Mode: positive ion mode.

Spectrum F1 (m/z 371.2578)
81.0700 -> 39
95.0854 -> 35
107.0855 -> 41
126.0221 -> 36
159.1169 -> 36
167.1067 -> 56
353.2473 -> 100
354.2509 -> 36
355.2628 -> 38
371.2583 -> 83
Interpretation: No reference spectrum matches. No formula scored well. Neutral losses: H2O to 353.2473. By mass alone: 159.1169 C12H15+, 107.0855 C8H11+, 95.0854 C7H11+, 81.0700 C6H9+. Eluted at 3.3 min.

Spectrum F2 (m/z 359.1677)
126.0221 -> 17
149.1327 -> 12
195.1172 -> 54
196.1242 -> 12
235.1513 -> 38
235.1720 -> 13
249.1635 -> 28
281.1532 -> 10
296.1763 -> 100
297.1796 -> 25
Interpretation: Tentative composition C21H27O3S+. Confidence 0.54. Eluted at 3.3 min.
Annotated peaks: 281.1532: C19H21O2+ loss of C2H6OS; 249.1635: C19H21+; 235.1513: C15H23S+; 195.1172: C15H15+; 149.1327: C11H17+

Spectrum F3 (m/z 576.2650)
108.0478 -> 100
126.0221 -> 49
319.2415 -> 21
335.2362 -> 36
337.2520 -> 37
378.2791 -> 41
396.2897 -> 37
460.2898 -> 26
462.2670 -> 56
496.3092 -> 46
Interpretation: Tentative composition C27H46NO8S2+. Class: Steroids and steroid derivatives. Confidence 0.80. Eluted at 3.3 min.
Annotated peaks: 496.3092: C27H46NO5S+ loss of SO3; 396.2897: C26H38NO2+; 378.2791: C26H36NO+; 337.2520: C24H33O+; 335.2362: C24H31O+; 319.2415: C24H31+; 126.0221: C2H8NO3S+; 108.0478: C3H10NOS+

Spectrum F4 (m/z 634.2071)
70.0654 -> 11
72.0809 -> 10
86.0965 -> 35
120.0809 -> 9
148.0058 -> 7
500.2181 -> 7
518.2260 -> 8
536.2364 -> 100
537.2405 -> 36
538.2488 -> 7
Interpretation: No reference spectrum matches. No formula scored well. By mass alone: 120.0809 C8H10N+, 86.0965 C5H12N+, 72.0809 C4H10N+, 70.0654 C4H8N+. Eluted at 3.3 min.

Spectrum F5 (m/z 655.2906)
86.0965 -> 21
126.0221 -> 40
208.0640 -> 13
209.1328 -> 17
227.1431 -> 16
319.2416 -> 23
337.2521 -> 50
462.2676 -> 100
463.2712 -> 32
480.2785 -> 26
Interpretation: C28H51N2O11S2+; most likely C28H47NO11S2 as [M+NH4]+. No structure assigned. Class: Steroids and steroid derivatives. Confidence 0.75. Eluted at 3.3 min.
Annotated peaks: 227.1431: C16H19O+; 208.0640: C7H14NO4S+; 126.0221: C2H8NO3S+; 86.0965: C5H12N+

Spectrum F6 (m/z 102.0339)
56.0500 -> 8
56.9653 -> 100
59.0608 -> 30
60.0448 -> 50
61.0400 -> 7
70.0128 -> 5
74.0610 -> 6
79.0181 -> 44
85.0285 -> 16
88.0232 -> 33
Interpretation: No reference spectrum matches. No formula scored well. Eluted at 3.3 min.

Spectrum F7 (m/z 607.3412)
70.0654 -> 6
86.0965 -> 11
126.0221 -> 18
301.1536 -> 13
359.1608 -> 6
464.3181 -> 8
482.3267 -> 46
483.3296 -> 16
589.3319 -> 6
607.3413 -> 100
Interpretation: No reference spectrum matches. Formula candidates: C32H51N2O7S+ (97% of fragment height). Neutral losses: H2O to 589.3319. By mass alone: 86.0965 C5H12N+, 70.0654 C4H8N+. Possible markers: 86.0965 (leucine or isoleucine immonium). Eluted at 3.3 min.

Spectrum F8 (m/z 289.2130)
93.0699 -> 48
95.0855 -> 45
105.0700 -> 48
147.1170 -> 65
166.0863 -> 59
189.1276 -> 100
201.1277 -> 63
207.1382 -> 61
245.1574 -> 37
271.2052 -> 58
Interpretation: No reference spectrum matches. Formula candidates: C14H29N2O4+ (57% of fragment height). By mass alone: 95.0855 C7H11+, 93.0699 C7H9+. Eluted at 3.3 min.

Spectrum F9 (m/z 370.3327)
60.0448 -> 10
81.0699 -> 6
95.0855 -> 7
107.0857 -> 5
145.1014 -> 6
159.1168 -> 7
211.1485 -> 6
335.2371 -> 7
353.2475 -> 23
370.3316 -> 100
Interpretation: Ion formula C22H44NO3+; adduct and structure open. A better scan would help confirm this. Confidence 0.93. Eluted at 3.4 min.
Annotated peaks: 370.3316: C22H44NO3+ (precursor); 159.1168: C12H15+; 145.1014: C11H13+; 107.0857: C8H11+; 95.0855: C7H11+; 81.0699: C6H9+; 60.0448: C2H6NO+

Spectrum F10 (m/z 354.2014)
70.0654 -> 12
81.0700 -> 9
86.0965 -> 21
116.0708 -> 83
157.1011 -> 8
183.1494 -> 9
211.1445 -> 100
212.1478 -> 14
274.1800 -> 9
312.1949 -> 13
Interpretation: C17H28N3O5+; most likely C17H27N3O5 as [M+H]+. No structure assigned. Confidence 0.73. Eluted at 3.4 min.
Annotated peaks: 211.1445: C11H19N2O2+; 183.1494: C10H19N2O+; 157.1011: C12H13+; 116.0708: C5H10NO2+; 86.0965: C5H12N+; 81.0700: C6H9+; 70.0654: C4H8N+

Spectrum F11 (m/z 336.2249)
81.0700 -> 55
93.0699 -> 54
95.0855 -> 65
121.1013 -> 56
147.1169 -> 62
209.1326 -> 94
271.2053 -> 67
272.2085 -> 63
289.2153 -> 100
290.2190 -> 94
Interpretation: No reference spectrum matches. No formula scored well. Neutral losses: CH2O2 to 290.2190, CH2O2 + H2O to 272.2085. By mass alone: 121.1013 C9H13+, 95.0855 C7H11+, 93.0699 C7H9+, 81.0700 C6H9+. Eluted at 3.4 min.

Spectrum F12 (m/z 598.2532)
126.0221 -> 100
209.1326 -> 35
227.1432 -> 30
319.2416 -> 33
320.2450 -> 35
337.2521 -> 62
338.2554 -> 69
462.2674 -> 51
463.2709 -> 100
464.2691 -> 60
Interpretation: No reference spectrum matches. No formula scored well. Eluted at 3.4 min.

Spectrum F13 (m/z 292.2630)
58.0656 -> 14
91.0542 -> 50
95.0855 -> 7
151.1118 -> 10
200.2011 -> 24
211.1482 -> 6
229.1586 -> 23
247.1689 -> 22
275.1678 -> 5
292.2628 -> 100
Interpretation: C19H34NO+; most likely C19H34NO as [M]+. No structure assigned. Confidence 0.85. Eluted at 3.4 min.
Ranked candidates for C19H34NO [M]+: C[N+](C)(CCCCCCCCCCO)Cc1ccccc1 (in silico) (17%); not listed (83%)
Annotated peaks: 292.2628: C19H34NO+ (precursor); 200.2011: C12H26NO+ loss of C7H8; 151.1118: C10H15O+; 95.0855: C7H11+; 91.0542: C7H7+; 58.0656: C3H8N+

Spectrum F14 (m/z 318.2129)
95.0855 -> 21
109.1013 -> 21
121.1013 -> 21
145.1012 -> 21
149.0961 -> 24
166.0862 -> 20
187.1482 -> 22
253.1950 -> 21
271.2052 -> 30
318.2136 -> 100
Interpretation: Tentative composition C20H29O3+. What was isolated is the M+1 isotope of that ion. Confidence 0.86. Eluted at 3.4 min.

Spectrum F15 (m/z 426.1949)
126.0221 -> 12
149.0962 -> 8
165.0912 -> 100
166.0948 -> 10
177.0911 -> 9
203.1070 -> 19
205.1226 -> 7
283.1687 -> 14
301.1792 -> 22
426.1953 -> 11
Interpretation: C21H32NO6S+; most likely C21H31NO6S as [M+H]+. No structure assigned. Confidence 0.83. Eluted at 3.4 min.
Annotated peaks: 426.1953: C21H32NO6S+ (precursor); 301.1792: C19H25O3+; 283.1687: C19H23O2+; 205.1226: C13H17O2+; 203.1070: C13H15O2+; 177.0911: C11H13O2+; 165.0912: C10H13O2+; 149.0962: C10H13O+; 126.0221: C2H8NO3S+

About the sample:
Sample origin: Mus musculus
Instrument: Q-Exactive
Preparation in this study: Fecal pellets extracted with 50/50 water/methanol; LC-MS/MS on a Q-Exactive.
Sample metadata: medium: high-fat diet; setting: On counter; dose: 6 weeks; time: collection 13; latitude and longitude as deposited: 32.84 N, 117.26 W; cage: 7; extract: 50/50 water/methanol; treatment: room air control; material: feces; genotype: LDLR knockout
Title: Mouse Fecal Metabolites
Tags: Mouse, Fecal, Feces
